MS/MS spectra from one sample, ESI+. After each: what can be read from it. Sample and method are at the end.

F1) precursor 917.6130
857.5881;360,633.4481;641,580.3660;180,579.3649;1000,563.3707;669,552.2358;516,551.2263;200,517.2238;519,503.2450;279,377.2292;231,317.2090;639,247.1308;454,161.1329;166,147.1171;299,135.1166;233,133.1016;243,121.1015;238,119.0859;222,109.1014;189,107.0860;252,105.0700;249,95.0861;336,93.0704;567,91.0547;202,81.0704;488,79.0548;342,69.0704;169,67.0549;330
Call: By mass alone: 161.1329 C12H17+, 147.1171 C11H15+, 119.0859 C9H11+, 109.1014 C8H13+, 107.0860 C8H11+, 105.0700 C8H9+, 95.0861 C7H11+, 93.0704 C7H9+, 91.0547 C7H7+, 81.0704 C6H9+, 79.0548 C6H7+, 69.0704 C5H9+, 67.0549 C5H7+. tR 10.8 min.

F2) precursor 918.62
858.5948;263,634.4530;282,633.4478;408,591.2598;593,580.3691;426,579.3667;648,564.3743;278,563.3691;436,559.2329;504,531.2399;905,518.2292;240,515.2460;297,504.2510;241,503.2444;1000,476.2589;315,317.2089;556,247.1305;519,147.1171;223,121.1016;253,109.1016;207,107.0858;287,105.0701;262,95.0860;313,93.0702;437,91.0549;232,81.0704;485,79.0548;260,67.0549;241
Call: By mass alone: 147.1171 C11H15+, 109.1016 C8H13+, 107.0858 C8H11+, 105.0701 C8H9+, 95.0860 C7H11+, 93.0702 C7H9+, 91.0549 C7H7+, 81.0704 C6H9+, 79.0548 C6H7+, 67.0549 C5H7+. tR 10.8 min.

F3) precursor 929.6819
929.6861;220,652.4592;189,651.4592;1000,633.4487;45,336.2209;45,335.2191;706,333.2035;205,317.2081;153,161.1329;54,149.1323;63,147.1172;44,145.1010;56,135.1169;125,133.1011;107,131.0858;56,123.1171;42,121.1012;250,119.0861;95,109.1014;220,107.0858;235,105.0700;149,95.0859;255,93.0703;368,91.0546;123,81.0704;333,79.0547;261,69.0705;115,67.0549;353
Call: By mass alone: 161.1329 C12H17+, 149.1323 C11H17+, 145.1010 C11H13+, 131.0858 C10H11+, 119.0861 C9H11+, 109.1014 C8H13+, 107.0858 C8H11+, 105.0700 C8H9+, 95.0859 C7H11+, 93.0703 C7H9+, 91.0546 C7H7+, 81.0704 C6H9+, 79.0547 C6H7+, 69.0705 C5H9+, 67.0549 C5H7+. tR 10.8 min.

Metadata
Sample origin: Euphorbiaceae
Acquired on: Q-Exactive Plus
Study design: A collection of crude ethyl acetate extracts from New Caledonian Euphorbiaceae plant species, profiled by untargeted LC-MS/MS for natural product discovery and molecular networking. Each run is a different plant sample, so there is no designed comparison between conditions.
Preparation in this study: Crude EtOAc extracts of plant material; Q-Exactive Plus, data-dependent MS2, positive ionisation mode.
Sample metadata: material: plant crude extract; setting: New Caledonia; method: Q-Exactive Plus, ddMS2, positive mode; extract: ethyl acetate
Dataset: New Caledonian Euphorbiaceae part1
Repository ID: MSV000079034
